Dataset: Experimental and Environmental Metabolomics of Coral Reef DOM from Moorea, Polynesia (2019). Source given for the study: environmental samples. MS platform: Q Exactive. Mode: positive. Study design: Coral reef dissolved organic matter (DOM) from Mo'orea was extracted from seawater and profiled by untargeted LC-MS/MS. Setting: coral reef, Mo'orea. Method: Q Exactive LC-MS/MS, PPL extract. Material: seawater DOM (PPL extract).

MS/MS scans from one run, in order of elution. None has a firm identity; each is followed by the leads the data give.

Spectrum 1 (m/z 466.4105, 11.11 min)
mz 89.0599, h 1000
mz 85.1014, h 561, ion C6H13+
mz 243.2322, h 372, ion C15H31O2+
mz 421.3539, h 326, ion C23H49O6+
mz 131.1068, h 242, ion C7H15O2+
mz 103.0755, h 236, ion C5H11O2+
mz 229.2166, h 231, ion C14H29O2+
mz 287.2587, h 220
mz 87.0442, h 124, ion C4H7O2+
mz 87.0806, h 115, ion C5H11O+
mz 301.2737, h 110
mz 133.0861, h 98
mz 239.1487, h 88, ion C10H23O6+
mz 83.0858, h 85, ion C6H11+
Best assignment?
Likely formula C25H52O6 ([M+NH4]+, ion C25H56NO6+). Estimated probability 0.88.

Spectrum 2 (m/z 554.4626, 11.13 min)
mz 255.2322, h 1000, ion C16H31O2+
mz 89.0598, h 889
mz 133.0861, h 518
mz 327.2020, h 356, ion C14H31O8+
mz 554.4644, h 295, ion C29H64NO8+ (precursor)
mz 177.1124, h 189
mz 85.1014, h 151, ion C6H13+
mz 257.2474, h 122, ion C16H33O2+
mz 131.1068, h 118, ion C7H15O2+
mz 509.4066, h 61, ion C27H57O8+
mz 195.1230, h 54, ion C8H19O5+
mz 87.0442, h 52, ion C4H7O2+
mz 93.0701, h 47, ion C7H9+
mz 301.2741, h 46, ion C18H37O3+
Identity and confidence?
Ion formula probably C29H64NO8+. Estimated probability 0.56.
Ranked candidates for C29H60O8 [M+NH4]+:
- CCCCCCCCCCCCCCCOCCOCCOCCOCCOCCOCCOCCO 0.36
- none of these 0.64

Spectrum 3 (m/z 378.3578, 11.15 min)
mz 89.0598, h 1000
mz 151.0967, h 878, ion C6H15O4+
mz 85.1013, h 678, ion C6H13+
mz 255.2321, h 305
mz 133.0860, h 274
mz 86.1047, h 230
mz 129.0184, h 224
mz 103.0754, h 190, ion C5H11O2+
mz 90.0631, h 156
mz 185.0812, h 143
mz 87.0805, h 96, ion C5H11O+
mz 87.0442, h 95, ion C4H7O2+
mz 97.1012, h 90, ion C7H13+
mz 333.2234, h 75
What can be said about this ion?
[M+NH4]+ of C21H44O4; a weak lead is 2-[2-(2-pentadecoxyethoxy)ethoxy]ethanol, CCCCCCCCCCCCCCCOCCOCCOCCO or something close to it. Estimated probability 0.51.
Ranked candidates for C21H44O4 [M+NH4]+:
- 2-[2-(2-pentadecoxyethoxy)ethoxy]ethanol, CCCCCCCCCCCCCCCOCCOCCOCCO 0.28
- none of these 0.72

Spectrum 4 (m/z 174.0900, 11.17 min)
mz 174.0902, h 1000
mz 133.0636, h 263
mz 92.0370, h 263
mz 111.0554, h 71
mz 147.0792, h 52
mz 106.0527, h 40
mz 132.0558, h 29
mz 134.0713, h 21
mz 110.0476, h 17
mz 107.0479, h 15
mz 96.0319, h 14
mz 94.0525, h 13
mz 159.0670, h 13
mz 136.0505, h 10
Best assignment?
Precursor loses HCN to 147.0792. Fragments with one fitting formula: 134.0713 C7H8N3+, 132.0558 C7H6N3+.

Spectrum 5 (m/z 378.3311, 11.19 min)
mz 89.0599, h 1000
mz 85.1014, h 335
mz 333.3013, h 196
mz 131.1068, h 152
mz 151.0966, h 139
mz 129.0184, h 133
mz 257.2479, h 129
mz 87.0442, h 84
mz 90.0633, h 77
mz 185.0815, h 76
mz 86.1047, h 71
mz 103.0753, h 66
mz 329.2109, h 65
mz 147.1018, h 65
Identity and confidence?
Ion formula probably C21H45O5+. What was isolated is the M+1 isotope of that ion. Estimated probability 0.59.

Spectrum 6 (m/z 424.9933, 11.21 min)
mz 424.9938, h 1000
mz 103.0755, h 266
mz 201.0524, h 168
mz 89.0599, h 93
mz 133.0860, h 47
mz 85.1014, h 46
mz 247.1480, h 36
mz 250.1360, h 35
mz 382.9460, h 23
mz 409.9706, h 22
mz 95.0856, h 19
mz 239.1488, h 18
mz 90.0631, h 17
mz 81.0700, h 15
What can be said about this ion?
Fragments with one fitting formula: 133.0860 C6H13O3+, 103.0755 C5H11O2+, 95.0856 C7H11+, 89.0599 C4H9O2+, 85.1014 C6H13+, 81.0700 C6H9+. Formula candidates: C15H14KO10S+, score 0.09.

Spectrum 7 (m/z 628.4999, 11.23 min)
mz 89.0598, h 1000, ion C4H9O2+
mz 85.1013, h 462, ion C6H13+
mz 133.0860, h 220, ion C6H13O3+
mz 257.2477, h 177, ion C16H33O2+
mz 117.0911, h 165, ion C6H13O2+
mz 301.2738, h 149, ion C18H37O3+
mz 111.1168, h 114, ion C8H15+
mz 97.1013, h 104, ion C7H13+
mz 177.1125, h 102, ion C8H17O4+
mz 87.0442, h 101, ion C4H7O2+
mz 213.2213, h 79, ion C14H29O+
mz 131.1069, h 61, ion C7H15O2+
mz 99.1170, h 58, ion C7H15+
mz 83.0858, h 43, ion C6H11+
Which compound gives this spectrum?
[M+NH4]+ of C32H66O10; a weak lead is CCCCCCCCCCCCCCOCCOCCOCCOCCOCCOCCOCCOCCOCCO or something close to it. Estimated probability 0.52.

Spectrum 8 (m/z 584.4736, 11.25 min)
mz 89.0598, h 1000, ion C4H9O2+
mz 85.1013, h 487, ion C6H13+
mz 257.2476, h 219, ion C16H33O2+
mz 133.0860, h 210, ion C6H13O3+
mz 301.2741, h 147, ion C18H37O3+
mz 117.0911, h 137, ion C6H13O2+
mz 97.1013, h 126, ion C7H13+
mz 87.0442, h 101, ion C4H7O2+
mz 111.1169, h 97, ion C8H15+
mz 177.1123, h 92, ion C8H17O4+
mz 131.1068, h 77, ion C7H15O2+
mz 213.2213, h 73, ion C14H29O+
mz 83.0858, h 60, ion C6H11+
mz 99.1168, h 56, ion C7H15+
Annotation?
[M+NH4]+ of C30H62O9; a weak lead is CCCCCCCCOCCOCCOCCOCCOCCOCCOCCOCCOCCCCCC or something close to it. Class: Organooxygen compounds. Estimated probability 0.52.
